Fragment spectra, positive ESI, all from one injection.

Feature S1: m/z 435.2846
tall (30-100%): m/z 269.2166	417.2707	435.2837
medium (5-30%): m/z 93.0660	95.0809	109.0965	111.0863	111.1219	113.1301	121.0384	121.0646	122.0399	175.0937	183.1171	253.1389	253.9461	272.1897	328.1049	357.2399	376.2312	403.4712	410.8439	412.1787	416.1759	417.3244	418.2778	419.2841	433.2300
Tentative composition C24H39N2O5+. A better scan would help confirm this. Some main peaks are unassigned, so the spectrum may be mixed. Retention time: 5.4 min.

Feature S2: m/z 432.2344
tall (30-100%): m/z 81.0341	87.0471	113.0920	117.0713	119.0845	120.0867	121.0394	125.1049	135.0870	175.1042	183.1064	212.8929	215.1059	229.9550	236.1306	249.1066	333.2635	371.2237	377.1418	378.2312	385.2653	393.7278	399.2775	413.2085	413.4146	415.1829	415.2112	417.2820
Tentative composition C24H34NO6+. A better scan would help confirm this. Some main peaks are unassigned, so the spectrum may be mixed. Retention time: 5.4 min.

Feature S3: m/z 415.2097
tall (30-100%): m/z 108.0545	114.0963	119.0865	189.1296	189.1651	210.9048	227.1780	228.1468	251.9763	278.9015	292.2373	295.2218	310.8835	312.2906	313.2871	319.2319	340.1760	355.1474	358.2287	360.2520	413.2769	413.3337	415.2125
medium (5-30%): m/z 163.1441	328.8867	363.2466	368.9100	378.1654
Tentative composition C24H31O6+. A better scan would help confirm this. Some main peaks are unassigned, so the spectrum may be mixed. Retention time: 5.5 min.

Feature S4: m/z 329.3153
tall (30-100%): m/z 268.2631 [C17H34NO+ (loss of C2H7NO)]	329.3181 [precursor]
medium (5-30%): m/z 81.0681	127.0692	135.1188	139.1202	141.0897 [C8H13O2+]	157.0871	231.8671	269.2675	277.2199	327.2124
short (0-5%): m/z 83.0851 [C6H11+]	95.0828	95.1002	109.1047	151.1105 [C10H15O+]	183.1036	201.0538	203.1763 [C10H23N2O2+]	207.9417	212.2059	228.0807	250.1116	268.9458	270.2698	293.2133	293.2406
C19H41N2O2+; most likely C19H40N2O2 as [M+H]+. No structure assigned. Retention time: 5.5 min.
Candidates, with the chance of each: N,N-dimethyl-3-(tetradecanoylamino)propan-1-amine oxide, CCCCCCCCCCCCCC(=O)NCCC[N+](C)(C)[O-] as [M+H]+ 0.30; 5-(dodecanoylamino)pentan-2-yl-hydroxy-dimethylazanium, CCCCCCCCCCCC(=O)NCCCC(C)[N+](C)(C)O as [M]+ 0.03; none of these 0.67

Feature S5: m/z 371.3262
tall (30-100%): m/z 268.2614 [C17H34NO+]
medium (5-30%): m/z 85.0280 [C4H5O2+]	123.0808 [C8H11O+]	149.0939	151.0763 [C9H11O2+]	155.0704 [C8H11O3+]	181.1184	190.9629	197.1521 [C12H21O2+]	209.1503	211.1127	213.1452	257.1844 [C13H25N2O3+]	268.3137	269.1969	269.2655	305.1756	312.7193	353.2904	355.1548	369.2536	371.3278 [precursor]
short (0-5%): m/z 155.1076 [C9H15O2+]	229.1929 [C12H25N2O2+]	278.2179	294.2082	311.2656	355.2136
Tentative composition C21H43N2O3+. A better scan would help confirm this. Retention time: 5.5 min.

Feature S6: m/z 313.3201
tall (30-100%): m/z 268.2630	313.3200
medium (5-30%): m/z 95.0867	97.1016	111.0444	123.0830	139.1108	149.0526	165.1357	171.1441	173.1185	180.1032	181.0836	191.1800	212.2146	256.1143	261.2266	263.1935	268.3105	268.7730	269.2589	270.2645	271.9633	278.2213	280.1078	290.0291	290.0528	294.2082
Tentative composition C19H41N2O+. A better scan would help confirm this. Some main peaks are unassigned, so the spectrum may be mixed. Retention time: 5.5 min.

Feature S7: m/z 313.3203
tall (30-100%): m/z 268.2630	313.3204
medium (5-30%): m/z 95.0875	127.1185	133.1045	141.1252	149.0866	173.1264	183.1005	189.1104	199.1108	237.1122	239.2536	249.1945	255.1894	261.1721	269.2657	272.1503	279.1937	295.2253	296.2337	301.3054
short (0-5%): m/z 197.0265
Tentative composition C19H41N2O+. A better scan would help confirm this. Retention time: 5.5 min.

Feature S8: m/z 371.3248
tall (30-100%): m/z 268.2626 [C17H34NO+]
medium (5-30%): m/z 95.0847 [C7H11+]	125.1338 [C9H17+]	133.0999 [C10H13+]	161.1267	166.1412	181.1158	189.1241 [C8H17N2O3+]	207.1341	209.0468	212.2089	237.1458	253.2148 [C16H29O2+]	269.1057	269.2648	311.1815	315.9584	319.1858	319.2248	332.2952	334.2150	341.1851	345.2251	353.1859	362.2243	369.3607	369.4371	371.3260 [precursor]
Tentative composition C21H43N2O3+. A better scan would help confirm this. Retention time: 5.5 min.

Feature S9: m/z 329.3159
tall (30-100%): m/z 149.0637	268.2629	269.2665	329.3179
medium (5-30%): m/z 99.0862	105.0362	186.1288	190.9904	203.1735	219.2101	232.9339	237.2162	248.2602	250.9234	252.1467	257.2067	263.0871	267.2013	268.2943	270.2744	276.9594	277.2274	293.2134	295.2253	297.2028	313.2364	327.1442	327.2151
Ion formula C19H41N2O2+; adduct and structure open. A better scan would help confirm this. Some main peaks are unassigned, so the spectrum may be mixed. Retention time: 5.5 min.

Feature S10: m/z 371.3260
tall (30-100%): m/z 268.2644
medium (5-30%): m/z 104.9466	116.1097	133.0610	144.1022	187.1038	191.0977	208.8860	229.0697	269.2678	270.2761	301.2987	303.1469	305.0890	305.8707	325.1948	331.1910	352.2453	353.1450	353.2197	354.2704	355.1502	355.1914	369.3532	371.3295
Tentative composition C21H43N2O3+. A better scan would help confirm this. Some main peaks are unassigned, so the spectrum may be mixed. Retention time: 5.5 min.

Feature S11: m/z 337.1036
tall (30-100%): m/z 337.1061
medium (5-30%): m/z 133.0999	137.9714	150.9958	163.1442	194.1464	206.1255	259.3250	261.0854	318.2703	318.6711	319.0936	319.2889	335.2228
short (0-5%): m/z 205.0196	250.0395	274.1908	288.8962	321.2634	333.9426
Ion formula C18H18NaO5+; adduct and structure open. Another ion of the same compound would help confirm this. Retention time: 5.5 min.

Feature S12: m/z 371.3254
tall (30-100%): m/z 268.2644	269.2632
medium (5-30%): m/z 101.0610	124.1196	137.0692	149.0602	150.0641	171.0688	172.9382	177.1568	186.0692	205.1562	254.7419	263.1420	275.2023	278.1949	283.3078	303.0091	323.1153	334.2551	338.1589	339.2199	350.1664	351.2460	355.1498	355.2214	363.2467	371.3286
Tentative composition C21H43N2O3+. A better scan would help confirm this. Some main peaks are unassigned, so the spectrum may be mixed. Retention time: 5.6 min.

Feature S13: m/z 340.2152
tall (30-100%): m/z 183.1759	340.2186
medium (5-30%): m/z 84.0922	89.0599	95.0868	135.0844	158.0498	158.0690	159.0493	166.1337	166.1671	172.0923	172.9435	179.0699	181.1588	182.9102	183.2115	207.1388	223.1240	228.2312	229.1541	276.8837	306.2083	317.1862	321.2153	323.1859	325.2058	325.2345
Tentative composition C15H34NO5S+. Retention time: 5.7 min.

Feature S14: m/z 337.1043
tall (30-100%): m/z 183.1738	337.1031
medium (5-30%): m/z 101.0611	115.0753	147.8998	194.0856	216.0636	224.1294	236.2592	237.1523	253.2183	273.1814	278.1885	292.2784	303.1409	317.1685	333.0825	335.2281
Tentative composition C18H18NaO5+. Another ion of the same compound would help confirm this. Some main peaks are unassigned, so the spectrum may be mixed. Retention time: 5.7 min.

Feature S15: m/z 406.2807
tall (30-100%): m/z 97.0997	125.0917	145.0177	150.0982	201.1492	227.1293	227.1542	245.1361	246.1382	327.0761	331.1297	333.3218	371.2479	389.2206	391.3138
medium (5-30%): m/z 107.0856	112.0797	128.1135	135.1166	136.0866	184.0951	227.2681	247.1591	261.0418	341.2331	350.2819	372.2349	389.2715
Ion formula C20H40NO7+; adduct and structure open. A better scan would help confirm this. Some main peaks are unassigned, so the spectrum may be mixed. Retention time: 5.7 min.

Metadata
Source: Homo sapiens
MS platform: maXis
This injection: method: C18 positive ESI, maXis Q-TOF; clinical group: healthy; time: week 5.5; treatment: common beauty products applied; material: skin swab, Arm
Project: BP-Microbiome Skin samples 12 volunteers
